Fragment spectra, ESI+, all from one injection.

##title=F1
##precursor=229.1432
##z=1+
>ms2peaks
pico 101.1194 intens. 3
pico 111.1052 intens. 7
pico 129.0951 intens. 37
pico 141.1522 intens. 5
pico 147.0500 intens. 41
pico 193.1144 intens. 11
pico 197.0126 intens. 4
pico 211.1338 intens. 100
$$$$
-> Ion formula probably C12H21O4+. This scan alone may not settle the call. tR 20.0 min.
Peak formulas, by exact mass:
- 211.1338: C12H19O3+ (loss of H2O)

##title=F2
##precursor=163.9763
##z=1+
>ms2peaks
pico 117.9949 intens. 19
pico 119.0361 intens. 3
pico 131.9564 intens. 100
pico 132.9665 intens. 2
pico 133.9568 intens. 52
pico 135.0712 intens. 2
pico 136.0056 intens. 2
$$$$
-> Reads as inorganic or metal-containing ion. This scan alone may not settle the call. tR 20.0 min.

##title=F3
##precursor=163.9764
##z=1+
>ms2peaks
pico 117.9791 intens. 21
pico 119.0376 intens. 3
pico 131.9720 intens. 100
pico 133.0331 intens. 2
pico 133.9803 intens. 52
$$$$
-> Reads as inorganic or metal-containing ion. This scan alone may not settle the call. tR 20.0 min.

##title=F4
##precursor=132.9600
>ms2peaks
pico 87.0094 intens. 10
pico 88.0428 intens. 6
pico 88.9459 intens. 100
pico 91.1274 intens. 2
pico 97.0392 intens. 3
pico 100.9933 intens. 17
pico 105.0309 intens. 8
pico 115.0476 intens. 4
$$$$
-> Reads as inorganic or metal-containing ion. This scan alone may not settle the call. tR 20.0 min.

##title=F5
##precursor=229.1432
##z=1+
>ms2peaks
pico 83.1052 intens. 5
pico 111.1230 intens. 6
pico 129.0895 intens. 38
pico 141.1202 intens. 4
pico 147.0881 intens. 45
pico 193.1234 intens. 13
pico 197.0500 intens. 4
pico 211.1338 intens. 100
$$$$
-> Ion formula probably C12H21O4+. tR 20.0 min.
Peak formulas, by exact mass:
- 211.1338: C12H19O3+ (loss of H2O)
- 193.1234: C12H17O2+ (loss of 2 H2O)
- 129.0895: C7H13O2+

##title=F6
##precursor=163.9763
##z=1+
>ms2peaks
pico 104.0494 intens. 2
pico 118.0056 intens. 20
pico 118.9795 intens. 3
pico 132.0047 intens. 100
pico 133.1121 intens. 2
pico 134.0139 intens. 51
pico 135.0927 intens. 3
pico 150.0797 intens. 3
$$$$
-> Reads as inorganic or metal-containing ion. This scan alone may not settle the call. tR 20.0 min.

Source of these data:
Source: Homo sapiens
Mass spectrometer: LTQ Orbitrap Velos (Thermo Scientific)
Preparation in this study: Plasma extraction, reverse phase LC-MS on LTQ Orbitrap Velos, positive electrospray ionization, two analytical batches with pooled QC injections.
Material: maternal plasma
Project: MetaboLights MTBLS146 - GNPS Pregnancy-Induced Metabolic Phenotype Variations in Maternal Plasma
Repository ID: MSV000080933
